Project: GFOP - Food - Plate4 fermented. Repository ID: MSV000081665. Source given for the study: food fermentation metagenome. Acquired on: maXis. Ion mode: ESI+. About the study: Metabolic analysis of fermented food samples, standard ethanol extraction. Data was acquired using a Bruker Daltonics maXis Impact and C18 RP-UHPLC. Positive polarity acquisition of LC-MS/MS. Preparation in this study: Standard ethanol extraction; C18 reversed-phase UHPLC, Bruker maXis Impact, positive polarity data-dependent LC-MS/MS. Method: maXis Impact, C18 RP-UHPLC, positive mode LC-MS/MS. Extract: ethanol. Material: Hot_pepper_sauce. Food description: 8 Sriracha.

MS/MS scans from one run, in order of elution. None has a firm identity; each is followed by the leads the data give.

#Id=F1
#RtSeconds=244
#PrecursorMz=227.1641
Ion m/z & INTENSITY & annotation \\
105.0705 & 48 & C8H9+ \\
107.0849 & 173 & C8H11+ \\
109.0633 & 74 &  \\
125.0675 & 42 &  \\
125.0952 & 999 & C8H13O+ \\
126.1005 & 65 &  \\
139.0767 & 60 &  \\
153.0887 & 149 &  \\
185.0647 & 48 &  \\
209.1575 & 53 &  \\
ID: Best ion formula, uncertain: C13H23O3+. Another ion of the same compound would help confirm this. Confidence 0.83.

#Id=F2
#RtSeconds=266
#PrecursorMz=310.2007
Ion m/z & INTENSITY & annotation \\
93.0703 & 86 & C7H9+ \\
117.0325 & 181 & C8H5O+ \\
121.0648 & 568 & C8H9O+ \\
137.0598 & 999 & C8H9O2+ \\
138.0603 & 68 &  \\
145.0278 & 452 & C9H5O2+ \\
149.0611 & 155 &  \\
156.0129 & 73 &  \\
156.0761 & 183 &  \\
177.0551 & 580 &  \\
ID: Ion C17H28NO4+, likely [M+NH4]+ of C17H24O4; structure open. Class: Phenols. Confidence 0.74.
Candidates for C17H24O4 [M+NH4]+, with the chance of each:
Gingerdione, CCCCCC(=O)CC(=O)CCc1ccc(O)c(OC)c1: 0.23
6-Hydroxyshogaol, CCCCC(O)C=CC(=O)CCc1ccc(O)c(OC)c1: 0.05
not listed: 0.72

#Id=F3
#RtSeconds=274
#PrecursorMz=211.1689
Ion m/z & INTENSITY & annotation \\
81.0705 & 272 & C6H9+ \\
95.0856 & 406 & C7H11+ \\
105.0700 & 240 & C8H9+ \\
107.0852 & 351 & C8H11+ \\
109.1004 & 999 & C8H13+ \\
123.0795 & 546 & C8H11O+ (C5H12O lost) \\
133.1009 & 336 & C10H13+ (C3H10O2 lost) \\
135.1161 & 417 & C10H15+ (C3H8O2 lost) \\
137.0962 & 344 & C9H13O+ (C4H10O lost) \\
151.1105 & 599 &  \\
ID: Ion C13H23O2+, likely [M+H]+ of C13H22O2; structure open. Confidence 0.80.

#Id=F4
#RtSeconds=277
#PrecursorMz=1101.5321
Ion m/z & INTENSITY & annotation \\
129.0545 & 425 & C6H9O3+ \\
147.0651 & 629 & C6H11O4+ \\
175.1489 & 164 &  \\
239.0914 & 149 & C12H15O5+ \\
269.2255 & 999 & C20H29+ \\
275.1112 & 163 & C12H19O7+ \\
287.2365 & 653 & C20H31O+ \\
293.1229 & 358 & C12H21O8+ \\
309.1183 & 408 & C12H21O9+ \\
415.2854 & 155 &  \\
ID: Tentatively C=CC(C)(CCC=C(CO)CCC=C(C)CCC=C(C)COC1OC(COC2OC(C)C(O)C(O)C2O)C(OC2OC(C)C(O)C(O)C2O)C(O)C1O)OC1OC(CO)C(OC2OC(CO)C(O)C(O)C2O)C(O)C1O or a related isomer (C50H84O26, [M+H]+). Class: Prenol lipids. Confidence 0.52.
Candidates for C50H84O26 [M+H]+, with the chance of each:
C=CC(C)(CCC=C(CO)CCC=C(C)CCC=C(C)COC1OC(COC2OC(C)C(O)C(O)C2O)C(OC2OC(C)C(O)C(O)C2O)C(O)C1O)OC1OC(CO)C(OC2OC(CO)C(O)C(O)C2O)C(O)C1O: 0.08
C=CC(C)(CCC=C(C)CCC=C(C)C(O)CC=C(C)COC1OC(COC2OC(C)C(O)C(O)C2O)C(OC2OC(C)C(O)C(O)C2O)C(O)C1O)OC1OC(CO)C(O)C(O)C1OC1OC(CO)C(O)C(O)C1O: 0.06
Capsianoside III, C=CC(C)(CCC=C(C)CCC=C(C)CCC=C(C)COC1OC(CO)C(O)C(O)C1OC1OC(COC2OC(C)C(O)C(O)C2O)C(O)C(O)C1O)OC1OC(CO)C(O)C(O)C1OC1OC(CO)C(O)C(O)C1O: 0.03
not listed: 0.83

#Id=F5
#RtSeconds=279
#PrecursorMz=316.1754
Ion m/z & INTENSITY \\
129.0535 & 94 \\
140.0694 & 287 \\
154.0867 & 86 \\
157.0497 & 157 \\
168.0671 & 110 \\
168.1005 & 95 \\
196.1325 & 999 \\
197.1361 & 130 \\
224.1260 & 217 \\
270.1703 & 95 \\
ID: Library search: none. Formula candidates: C15H26NO6+, score 0.53. If right, neutral C15H25NO6, [M+H]+. Assuming C15H26NO6+: fragment formulas: 270.1703 C14H24NO4+, 196.1325 C11H18NO2+, 157.0497 C7H9O4+, 154.0867 C8H12NO2+, 140.0694 C7H10NO2+, 129.0535 C6H9O3+.

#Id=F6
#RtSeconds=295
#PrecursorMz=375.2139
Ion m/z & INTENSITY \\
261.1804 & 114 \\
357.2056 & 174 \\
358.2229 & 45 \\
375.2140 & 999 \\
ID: Best ion formula, uncertain: C20H32NaO5+.

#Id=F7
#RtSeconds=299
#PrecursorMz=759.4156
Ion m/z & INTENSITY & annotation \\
129.0543 & 547 & C6H9O3+ \\
133.0995 & 233 &  \\
147.0648 & 392 & C6H11O4+ \\
161.1314 & 292 & C12H17+ \\
175.1496 & 265 &  \\
187.1487 & 290 & C14H19+ \\
201.1647 & 265 &  \\
269.2263 & 999 & C20H29+ \\
270.2306 & 245 &  \\
287.2367 & 556 & C20H31O+ \\
ID: Ion C38H63O15+, likely [M+H]+ of C38H62O15; structure open. Class: Prenol lipids. Confidence 0.82.

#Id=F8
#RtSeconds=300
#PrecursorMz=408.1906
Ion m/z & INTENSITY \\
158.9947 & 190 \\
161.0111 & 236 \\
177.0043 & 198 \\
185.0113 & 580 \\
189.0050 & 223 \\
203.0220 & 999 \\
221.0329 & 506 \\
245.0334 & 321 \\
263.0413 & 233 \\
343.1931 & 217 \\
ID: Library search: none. Formula: undetermined.

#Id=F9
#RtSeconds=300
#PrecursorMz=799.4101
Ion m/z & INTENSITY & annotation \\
129.0536 & 22 & C6H9O3+ \\
335.1623 & 19 &  \\
399.1833 & 26 &  \\
408.1910 & 119 &  \\
408.6907 & 47 &  \\
409.1986 & 37 &  \\
796.4000 & 19 &  \\
796.8976 & 20 &  \\
797.4037 & 42 &  \\
799.4090 & 999 & C38H64NaO16+ precursor \\
ID: Best ion formula, uncertain: C38H64NaO16+. A better scan would help confirm this. Confidence 0.74.

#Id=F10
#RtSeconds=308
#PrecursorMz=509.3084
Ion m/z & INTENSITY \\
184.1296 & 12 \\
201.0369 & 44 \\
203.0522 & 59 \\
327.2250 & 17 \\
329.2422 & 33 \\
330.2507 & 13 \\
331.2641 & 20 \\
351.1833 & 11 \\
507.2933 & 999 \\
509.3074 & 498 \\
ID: Best ion formula, uncertain: C26H46NaO8+.

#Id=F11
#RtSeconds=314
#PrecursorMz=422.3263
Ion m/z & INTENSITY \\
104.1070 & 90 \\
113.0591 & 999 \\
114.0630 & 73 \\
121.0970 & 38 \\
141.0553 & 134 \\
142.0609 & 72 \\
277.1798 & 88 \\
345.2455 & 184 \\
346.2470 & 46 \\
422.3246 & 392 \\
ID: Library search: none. Formula candidates: C25H44NO4+, score 0.72. Assuming C25H44NO4+: peaks explained: 277.1798 C17H25O3+, 141.0553 C7H9O3+, 113.0591 C6H9O2+, 104.1070 C5H14NO+.

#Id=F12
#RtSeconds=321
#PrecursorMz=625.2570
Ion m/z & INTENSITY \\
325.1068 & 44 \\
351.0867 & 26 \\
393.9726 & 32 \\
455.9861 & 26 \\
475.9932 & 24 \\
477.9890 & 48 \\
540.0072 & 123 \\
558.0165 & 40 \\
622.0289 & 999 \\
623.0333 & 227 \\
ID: Best ion formula, uncertain: C36H37N2O8+. Some main peaks are unassigned, so the spectrum may be mixed.

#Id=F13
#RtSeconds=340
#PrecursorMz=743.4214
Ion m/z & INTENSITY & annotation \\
85.0285 & 409 & C4H5O2+ \\
109.1012 & 248 & C8H13+ \\
129.0543 & 801 & C6H9O3+ \\
147.0652 & 547 & C6H11O4+ \\
149.1325 & 378 & C11H17+ \\
161.1325 & 253 & C12H17+ \\
269.2257 & 261 & C20H29+ \\
271.2417 & 999 & C20H31+ \\
399.2899 & 326 & C26H39O3+ \\
417.2998 & 479 & C26H41O4+ \\
ID: Ion C38H63O14+, likely [M+H]+ of C38H62O14; structure open. Class: Prenol lipids. Confidence 0.77.

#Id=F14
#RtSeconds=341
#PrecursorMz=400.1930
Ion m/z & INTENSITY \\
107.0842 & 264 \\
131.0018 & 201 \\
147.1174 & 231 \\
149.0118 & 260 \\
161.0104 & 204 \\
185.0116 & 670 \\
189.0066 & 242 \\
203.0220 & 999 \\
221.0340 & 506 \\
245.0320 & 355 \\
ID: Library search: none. Formula: undetermined.

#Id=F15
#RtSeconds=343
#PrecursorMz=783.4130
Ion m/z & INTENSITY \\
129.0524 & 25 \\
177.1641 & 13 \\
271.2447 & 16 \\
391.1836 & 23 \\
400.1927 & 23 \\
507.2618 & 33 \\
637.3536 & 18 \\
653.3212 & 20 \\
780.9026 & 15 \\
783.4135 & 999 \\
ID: Composition C38H64NaO15+; not identified further. Another ion of the same compound would help confirm this.

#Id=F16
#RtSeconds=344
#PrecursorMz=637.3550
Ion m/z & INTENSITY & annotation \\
121.1009 & 12 & C9H13+ \\
165.0908 & 15 & C10H13O2+ \\
263.0612 & 11 & C6H15O11+ \\
347.0976 & 17 & C14H19O10+ \\
347.2689 & 12 &  \\
491.2984 & 24 & C26H44NaO7+ \\
633.7698 & 15 &  \\
637.3562 & 999 & C32H54NaO11+ precursor \\
ID: Best ion formula, uncertain: C32H54NaO11+. Confidence 0.50.
Candidates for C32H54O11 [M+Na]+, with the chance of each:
C=CC(C)(O)CCC1C(=C)CCC2C(C)(COC3OC(CO)C(O)C(O)C3OC3OC(C)C(O)C(O)C3O)CCCC12C: 0.16
C=CC(C)(O)CCC1C(=C)CCC2C(C)(C)C(OC3OC(CO)C(O)C(O)C3OC3OC(C)C(O)C(O)C3O)CCC12C: 0.03
not listed: 0.81

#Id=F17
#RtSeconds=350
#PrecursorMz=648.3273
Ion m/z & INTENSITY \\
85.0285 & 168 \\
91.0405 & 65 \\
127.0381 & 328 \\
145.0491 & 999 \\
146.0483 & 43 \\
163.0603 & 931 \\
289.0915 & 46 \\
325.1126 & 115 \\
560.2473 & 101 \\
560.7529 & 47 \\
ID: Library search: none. Formula: undetermined. By mass alone: 163.0603 C6H11O5+, 85.0285 C4H5O2+. Possible markers: 163.0603 (hexose oxonium).

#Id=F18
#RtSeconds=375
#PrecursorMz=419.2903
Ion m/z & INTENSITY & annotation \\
145.0283 & 655 & C9H5O2+ \\
146.0320 & 61 &  \\
149.0591 & 54 & C9H9O2+ \\
161.1336 & 77 &  \\
177.0542 & 999 & C10H9O3+ \\
178.0574 & 107 &  \\
226.2151 & 97 &  \\
243.2420 & 195 & C14H31N2O+ \\
244.2429 & 44 &  \\
273.2202 & 139 & C19H29O+ \\
ID: Ion C24H39N2O4+, likely [M+H]+ of C24H38N2O4; structure open. Confidence 0.84.

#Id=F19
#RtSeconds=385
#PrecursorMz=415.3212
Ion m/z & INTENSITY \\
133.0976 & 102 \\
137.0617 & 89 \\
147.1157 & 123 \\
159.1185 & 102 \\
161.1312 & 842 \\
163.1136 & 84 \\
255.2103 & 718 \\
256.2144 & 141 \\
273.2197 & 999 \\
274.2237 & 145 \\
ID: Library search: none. Formula: undetermined. By mass alone: 133.0976 C5H13N2O2+.

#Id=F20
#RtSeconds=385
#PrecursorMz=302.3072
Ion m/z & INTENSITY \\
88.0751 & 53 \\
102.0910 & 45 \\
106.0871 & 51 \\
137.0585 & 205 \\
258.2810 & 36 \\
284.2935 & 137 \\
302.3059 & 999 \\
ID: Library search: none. Formula: undetermined. By mass alone: 102.0910 C5H12NO+, 88.0751 C4H10NO+.

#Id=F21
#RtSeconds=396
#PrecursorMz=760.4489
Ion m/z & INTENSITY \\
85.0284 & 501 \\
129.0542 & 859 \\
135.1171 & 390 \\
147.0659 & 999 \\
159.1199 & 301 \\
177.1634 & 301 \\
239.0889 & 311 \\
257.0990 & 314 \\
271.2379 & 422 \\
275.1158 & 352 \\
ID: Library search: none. Formula: undetermined. By mass alone: 135.1171 C10H15+, 129.0542 C6H9O3+, 85.0284 C4H5O2+.

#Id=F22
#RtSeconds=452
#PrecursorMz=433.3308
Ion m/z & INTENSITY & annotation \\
125.0965 & 85 & C8H13O+ \\
145.1012 & 57 & C11H13+ \\
147.1164 & 101 & C11H15+ \\
173.1314 & 88 & C13H17+ \\
253.1948 & 536 &  \\
254.1984 & 125 &  \\
271.2059 & 999 & C19H27O+ \\
272.2090 & 220 &  \\
289.2156 & 76 & C19H29O2+ \\
433.3349 & 54 & C27H45O4+ precursor \\
ID: Tentatively Gitogenin, CC1CCC2(OC1)OC1CC3C4CCC5CC(O)C(O)CC5(C)C4CCC3(C)C1C2C or a related isomer (C27H44O4, [M+H]+). Confidence 0.51.
Candidates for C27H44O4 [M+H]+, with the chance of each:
Gitogenin, CC1CCC2(OC1)OC1CC3C4CCC5CC(O)C(O)CC5(C)C4CCC3(C)C1C2C: 0.30
Rockogenin, CC1CCC2(OC1)OC1CC3C4CCC5CC(O)CCC5(C)C4CC(O)C3(C)C1C2C: 0.07
Chlorogenin, CC1CCC2(OC1)OC1CC3C4CC(O)C5CC(O)CCC5(C)C4CCC3(C)C1C2C: 0.05
5beta-spirostan-1beta,3alpha-diol, CC1CCC2(OC1)OC1CC3C4CCC5CC(O)CC(O)C5(C)C4CCC3(C)C1C2C: 0.04
not listed: 0.54

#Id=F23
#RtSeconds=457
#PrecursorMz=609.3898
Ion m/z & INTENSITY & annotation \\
180.1376 & 28 &  \\
241.0848 & 55 & C15H13O3+ \\
259.0950 & 228 &  \\
271.0953 & 326 & C16H15O4+ \\
272.0965 & 76 &  \\
273.1118 & 999 & C16H17O4+ \\
274.1147 & 162 &  \\
275.1165 & 30 &  \\
423.2178 & 28 &  \\
440.2408 & 40 &  \\
ID: Tentatively COc1cc(CNC(=O)CCCCC=CC(C)C)cc(-c2cc(CNC(=O)CCCCC=CC(C)C)cc(OC)c2O)c1O (C36H52N2O6, [M+H]+). Confidence 0.54.
Candidates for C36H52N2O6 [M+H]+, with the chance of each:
COc1cc(CNC(=O)CCCCC=CC(C)C)cc(-c2cc(CNC(=O)CCCCC=CC(C)C)cc(OC)c2O)c1O: 0.54
COc1c(O)ccc(CNC(=O)CCCCC=CC(C)C)c1-c1c(CNC(=O)CCCCC=CC(C)C)ccc(O)c1OC: 0.06
COc1cc(CNC(=O)CCCCC=CC(C)C)cc(-c2c(CNC(=O)CCCCC=CC(C)C)ccc(O)c2OC)c1O: 0.06
COc1cc(CNC(=O)CCCCC=CC(C)C)ccc1Oc1cc(CNC(=O)CCCCC=CC(C)C)cc(OC)c1O: 0.05
not listed: 0.29

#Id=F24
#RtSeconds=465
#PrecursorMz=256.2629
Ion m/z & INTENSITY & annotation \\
131.0009 & 36 &  \\
149.0137 & 48 &  \\
172.1695 & 753 & C10H22NO+ (C6H12 lost) \\
173.1717 & 55 &  \\
214.2176 & 46 &  \\
256.2639 & 999 & C16H34NO+ precursor \\
ID: Ion C16H34NO+, likely [M+H]+ of C16H33NO; structure open. Confidence 0.75.

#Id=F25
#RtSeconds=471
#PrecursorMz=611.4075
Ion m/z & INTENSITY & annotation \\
241.0849 & 56 & C15H13O3+ \\
259.0960 & 378 & C15H15O4+ \\
260.1009 & 80 &  \\
271.0964 & 970 & C16H15O4+ \\
272.0988 & 159 &  \\
273.1121 & 999 & C16H17O4+ \\
274.1138 & 163 &  \\
423.2171 & 26 &  \\
442.2568 & 90 & C26H36NO5+ \\
443.2645 & 31 &  \\
ID: [M+H]+ of C36H54N2O6, probably 6'',7''-dihydro-5',5'''-dicapsaicin, COc1cc(CNC(=O)CCCCC=CC(C)C)cc(-c2cc(CNC(=O)CCCCCCC(C)C)cc(OC)c2O)c1O. Class: Benzene and substituted derivatives. Confidence 0.72.
Candidates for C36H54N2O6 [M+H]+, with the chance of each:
6'',7''-dihydro-5',5'''-dicapsaicin, COc1cc(CNC(=O)CCCCC=CC(C)C)cc(-c2cc(CNC(=O)CCCCCCC(C)C)cc(OC)c2O)c1O: 0.72
not listed: 0.28

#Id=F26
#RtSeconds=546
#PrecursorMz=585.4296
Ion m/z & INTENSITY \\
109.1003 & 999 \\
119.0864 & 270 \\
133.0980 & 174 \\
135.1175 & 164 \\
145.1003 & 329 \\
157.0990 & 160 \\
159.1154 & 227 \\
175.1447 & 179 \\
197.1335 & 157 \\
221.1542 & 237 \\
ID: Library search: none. Formula: undetermined.

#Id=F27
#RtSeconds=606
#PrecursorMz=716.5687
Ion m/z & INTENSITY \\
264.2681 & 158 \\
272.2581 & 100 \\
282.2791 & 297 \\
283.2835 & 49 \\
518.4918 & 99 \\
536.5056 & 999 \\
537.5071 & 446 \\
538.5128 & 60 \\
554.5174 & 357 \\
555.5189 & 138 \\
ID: Composition C40H78NO9+; not identified further.

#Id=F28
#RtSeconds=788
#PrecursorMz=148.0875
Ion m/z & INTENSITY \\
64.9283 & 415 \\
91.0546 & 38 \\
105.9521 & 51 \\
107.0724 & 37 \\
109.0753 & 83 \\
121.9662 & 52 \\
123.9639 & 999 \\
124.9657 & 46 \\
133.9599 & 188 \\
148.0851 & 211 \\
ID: Best ion formula, uncertain: C8H10N3+. This spectrum alone may not be enough to confirm it. Some main peaks are unassigned, so the spectrum may be mixed.
